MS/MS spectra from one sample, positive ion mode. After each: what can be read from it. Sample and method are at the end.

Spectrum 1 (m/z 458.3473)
m (5-20%): 83.022,112.087,122.070,149.156,151.100,177.114,209.118 [C12H17O3+],235.055,247.208,271.156,291.234,346.425,347.185,367.172,412.860,441.328,442.331
s (20-50%): 85.103,165.091 [C10H13O2+],316.187
vs (>50%): 89.061,121.065 [C8H9O+],133.088,315.180 [C16H27O6+ (C9H21N lost)]
Interpretation: Ion formula probably C25H48NO6+. The call may need more than this one scan. Estimated probability 0.72. RT 6.8 min.
Possible structures for C25H44O6 [M+NH4]+ (probability): 17% CCCCCCCCCc1ccc(OCCOCCOCCOCCOCCO)cc1; 83% not listed

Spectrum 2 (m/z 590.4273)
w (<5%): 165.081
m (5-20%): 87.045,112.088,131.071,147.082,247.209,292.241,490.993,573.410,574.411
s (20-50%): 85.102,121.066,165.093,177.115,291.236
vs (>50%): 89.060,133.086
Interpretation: Low-mass fragments fit 131.071 C6H11O3+, 89.060 C4H9O2+, 87.045 C4H7O2+. Commonly read as 89.060 (polyethylene glycol unit), though other structures fit. RT 6.8 min.

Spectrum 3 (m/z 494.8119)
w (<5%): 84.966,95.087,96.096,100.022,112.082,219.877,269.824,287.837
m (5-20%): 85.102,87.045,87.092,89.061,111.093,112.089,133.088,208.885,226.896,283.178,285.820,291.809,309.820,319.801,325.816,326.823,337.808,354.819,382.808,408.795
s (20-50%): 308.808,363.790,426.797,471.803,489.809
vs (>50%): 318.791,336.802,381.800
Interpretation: Likely inorganic or metal-containing ion. Estimated probability 0.80. RT 6.7 min.

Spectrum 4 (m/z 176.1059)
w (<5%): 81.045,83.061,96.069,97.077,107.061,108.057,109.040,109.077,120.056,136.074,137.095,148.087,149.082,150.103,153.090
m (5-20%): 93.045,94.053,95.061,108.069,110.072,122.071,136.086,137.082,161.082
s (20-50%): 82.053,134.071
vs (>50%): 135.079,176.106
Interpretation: Low-mass fragments fit 134.071 C7H8N3+, 122.071 C6H8N3+. RT 6.7 min.

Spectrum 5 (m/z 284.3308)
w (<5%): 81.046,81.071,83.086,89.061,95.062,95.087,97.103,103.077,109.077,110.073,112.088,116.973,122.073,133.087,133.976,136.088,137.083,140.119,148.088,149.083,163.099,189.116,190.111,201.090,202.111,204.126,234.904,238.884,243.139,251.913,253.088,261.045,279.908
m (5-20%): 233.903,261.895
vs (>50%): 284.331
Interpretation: Low-mass fragments fit 83.086 C6H11+, 81.071 C6H9+. RT 6.8 min.

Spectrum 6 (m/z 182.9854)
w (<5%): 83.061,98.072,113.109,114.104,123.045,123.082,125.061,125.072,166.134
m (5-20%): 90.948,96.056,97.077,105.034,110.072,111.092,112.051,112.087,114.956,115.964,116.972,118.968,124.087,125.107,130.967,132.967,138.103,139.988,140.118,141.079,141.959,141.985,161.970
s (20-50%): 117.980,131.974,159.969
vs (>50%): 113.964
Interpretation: Likely inorganic or metal-containing ion. Estimated probability 0.80. RT 6.7 min.

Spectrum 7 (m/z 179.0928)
w (<5%): 83.061 [C4H7N2+ (C4H4N2O lost)],97.040,98.072,99.056,109.076,111.080,121.076 [C7H9N2+ (CH2N2O lost)],123.092,124.087,134.071,139.988,151.097,152.082,163.097,164.118
m (5-20%): 81.045 [C4H5N2+ (C4H6N2O lost)],96.056 [C4H6N3+ (C4H5NO lost)],97.076 [C5H9N2+ (C3H2N2O lost)],110.072 [C5H8N3+ (C3H3NO lost)],111.092 [C6H11N2+ (C2N2O lost)],112.087 [C5H10N3+ (C3HNO lost)],116.972,120.056 [C6H6N3+ (C2H5NO lost)],122.071 [C6H8N3+ (C2H3NO lost)],136.087 [C7H10N3+ (HNCO lost)],137.105,138.067 [C6H8N3O+ (C2H3N lost)],138.086,138.102,139.061 [C5H7N4O+ (C3H4 lost)],139.098,161.082 [C8H9N4+ (H2O lost)],162.102
s (20-50%): 95.061 [C5H7N2+ (C3H4N2O lost)],179.093 [precursor]
vs (>50%): 137.082 [C6H9N4+ (C2H2O lost)]
Interpretation: Likely formula C8H10N4O ([M+H]+, ion C8H11N4O+). Estimated probability 0.84. RT 6.7 min.

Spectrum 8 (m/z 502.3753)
w (<5%): 85.077,93.071 [C7H9+],134.091,135.083,247.187,271.157,365.819,375.177
m (5-20%): 87.045 [C4H7O2+],112.088,166.097,177.115,209.120 [C15H15N+•],247.209,292.239,360.216,486.354
s (20-50%): 85.102 [C6H13+],121.065 [C8H9O+],165.091 [C10H13O2+],291.232,359.207 [C18H31O7+ (C9H21N lost)],485.346 [C27H49O7+ (NH3 lost)]
vs (>50%): 89.060,133.086
Interpretation: [M+NH4]+ of C27H48O7; a weak lead is CCCCCCCCCc1ccc(OCCOCCOCCOCCOCCOCCO)cc1 or something close to it. Class: Benzene and substituted derivatives. Estimated probability 0.51. RT 6.7 min.
Possible structures for C27H48O7 [M+NH4]+ (probability): 21% CCCCCCC(C)(C)c1ccc(OCCOCCOCCOCCOCCOCCO)cc1; 14% CCCCCCCCCc1ccc(OCCOCCOCCOCCOCCOCCO)cc1; 65% not listed

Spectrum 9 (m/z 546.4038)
w (<5%): 85.077,178.202,190.881,233.178,246.277,285.831,315.187,319.127,529.308,546.404 [precursor]
m (5-20%): 99.081 [C6H11O+],110.073,117.093,147.082,209.121 [C15H15N+•],335.263,403.237,404.240
s (20-50%): 85.102 [C6H13+],87.046,121.065 [C8H9O+],165.091 [C10H13O2+],177.112,247.205 [C17H27O+],291.232 [C19H31O2+],529.371
vs (>50%): 89.060,133.086
Interpretation: [M+NH4]+ of C29H52O8; a weak lead is CCCCCCCCCc1ccc(OCCOCCOCCOCCOCCOCCOCCO)cc1 or something close to it. Class: Benzene and substituted derivatives. Estimated probability 0.52. RT 6.7 min.
Possible structures for C29H52O8 [M+NH4]+ (probability): 22% CCCCCCCCCc1ccc(OCCOCCOCCOCCOCCOCCOCCO)cc1; 18% CCCCCCC(C)(C)c1ccc(OCCOCCOCCOCCOCCOCCOCCO)cc1; 60% not listed

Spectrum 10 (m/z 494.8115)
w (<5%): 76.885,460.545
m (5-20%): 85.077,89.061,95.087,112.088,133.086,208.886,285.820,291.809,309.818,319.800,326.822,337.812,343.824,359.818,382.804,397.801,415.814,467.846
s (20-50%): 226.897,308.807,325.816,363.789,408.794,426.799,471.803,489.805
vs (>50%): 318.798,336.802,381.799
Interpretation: Likely inorganic or metal-containing ion. Estimated probability 0.80. RT 6.8 min.

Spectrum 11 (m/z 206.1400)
m (5-20%): 83.061 [C4H7N2+ (C6H9N3 lost)],120.057,123.067,123.080,133.976,136.087 [C7H10N3+ (C3H6N2 lost)],138.103 [C7H12N3+ (C3H4N2 lost)],149.025,149.084,149.097,150.068,188.107
s (20-50%): 95.061 [C5H7N2+ (C5H9N3 lost)],97.076 [C5H9N2+ (C5H7N3 lost)],98.072 [C4H8N3+ (C6H8N2 lost)],109.077 [C6H9N2+ (C4H7N3 lost)],110.072 [C5H8N3+ (C5H8N2 lost)],111.092 [C6H11N2+ (C4H5N3 lost)],112.087 [C5H10N3+ (C5H6N2 lost)],122.071 [C6H8N3+ (C4H8N2 lost)],123.092,124.087 [C6H10N3+ (C4H6N2 lost)],148.089,150.103 [C8H12N3+ (C2H4N2 lost)],161.082 [C8H9N4+ (C2H7N lost)],163.100,164.121,165.077,166.111,179.093,189.113 [C10H13N4+ (NH3 lost)]
vs (>50%): 115.964,137.082 [C6H9N4+ (C4H7N lost)],164.095,165.113 [C8H13N4+ (C2H3N lost)],206.140 [precursor]
Interpretation: Ion formula probably C10H16N5+. Estimated probability 0.68. RT 6.7 min.

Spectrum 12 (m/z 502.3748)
w (<5%): 83.087
m (5-20%): 112.088,149.097 [C10H13O+],177.114,209.120 [C15H15N+•],211.819,248.211,255.302,292.238,360.218,401.052,486.356
s (20-50%): 85.103,165.091 [C10H13O2+],247.210,291.237,485.357
vs (>50%): 89.060,121.065 [C8H9O+],133.086,359.207 [C18H31O7+ (C9H21N lost)]
Interpretation: [M+NH4]+ of C27H48O7; a weak lead is CCCCCCCCCc1ccc(OCCOCCOCCOCCOCCOCCO)cc1 or something close to it. Class: Benzene and substituted derivatives. Estimated probability 0.51. RT 6.8 min.
Possible structures for C27H48O7 [M+NH4]+ (probability): 21% CCCCCCC(C)(C)c1ccc(OCCOCCOCCOCCOCCOCCO)cc1; 14% CCCCCCCCCc1ccc(OCCOCCOCCOCCOCCOCCO)cc1; 65% not listed

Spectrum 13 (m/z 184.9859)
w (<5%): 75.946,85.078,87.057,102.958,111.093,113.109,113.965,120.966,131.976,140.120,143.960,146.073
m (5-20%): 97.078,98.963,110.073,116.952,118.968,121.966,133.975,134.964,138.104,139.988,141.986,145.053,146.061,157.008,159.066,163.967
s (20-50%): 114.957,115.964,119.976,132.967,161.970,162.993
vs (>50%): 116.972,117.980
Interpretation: Likely inorganic or metal-containing ion. Estimated probability 0.80. RT 6.8 min.

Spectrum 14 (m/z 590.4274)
w (<5%): 85.077,125.984,140.831,148.184,221.141,254.100,337.068,403.476,423.261,569.618,574.418
m (5-20%): 87.045,147.082,149.097,165.094,177.115,247.210,573.415,590.435
s (20-50%): 85.102 [C6H13+],121.066,291.231 [C19H31O2+]
vs (>50%): 89.060,133.086
Interpretation: [M+NH4]+ of C31H56O9; a weak lead is CCCCCCCCCc1ccc(OCCOCCOCCOCCOCCOCCOCCOCCO)cc1 or something close to it. Class: Phenol ethers. Estimated probability 0.52. RT 6.7 min.
Possible structures for C31H56O9 [M+NH4]+ (probability): 30% CCCCCCCCCc1ccc(OCCOCCOCCOCCOCCOCCOCCOCCO)cc1; 20% CCCCCCC(C)(C)c1ccc(OCCOCCOCCOCCOCCOCCOCCOCCO)cc1; 50% not listed

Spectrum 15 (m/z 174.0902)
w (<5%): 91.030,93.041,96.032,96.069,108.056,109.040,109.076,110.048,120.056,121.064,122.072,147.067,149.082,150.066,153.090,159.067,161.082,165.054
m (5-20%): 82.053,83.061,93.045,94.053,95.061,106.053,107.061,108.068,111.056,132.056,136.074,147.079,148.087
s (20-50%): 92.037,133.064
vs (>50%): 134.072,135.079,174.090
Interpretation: Low-mass fragments fit 134.072 C7H8N3+, 132.056 C7H6N3+, 120.056 C6H6N3+, 107.061 C6H7N2+. RT 6.6 min.

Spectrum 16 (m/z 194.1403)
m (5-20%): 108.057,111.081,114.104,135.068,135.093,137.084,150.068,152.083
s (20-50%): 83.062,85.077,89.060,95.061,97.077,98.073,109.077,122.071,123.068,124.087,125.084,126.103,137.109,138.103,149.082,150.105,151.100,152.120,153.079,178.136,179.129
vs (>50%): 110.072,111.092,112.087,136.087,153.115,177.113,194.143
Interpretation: Losses from the precursor: NH3 to 177.113, C2H7N to 149.082. Low-mass fragments fit 138.103 C7H12N3+, 136.087 C7H10N3+, 126.103 C6H12N3+, 124.087 C6H10N3+, 122.071 C6H8N3+, 111.092 C6H11N2+, 109.077 C6H9N2+, 97.077 C5H9N2+, 95.061 C5H7N2+, 89.060 C4H9O2+, 85.077 C4H9N2+. Commonly read as 89.060 (polyethylene glycol unit), though other structures fit. RT 6.7 min.

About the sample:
Source given for the study: environmental samples
Mass spectrometer: Q Exactive
Study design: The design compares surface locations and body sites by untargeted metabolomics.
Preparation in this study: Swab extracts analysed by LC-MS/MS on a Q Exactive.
Material: car surface swab
Area: back
Title: MS Human habitat Group 3
Tags: Human Habitats, Environmental Chemistry, GNPS, MS 2016
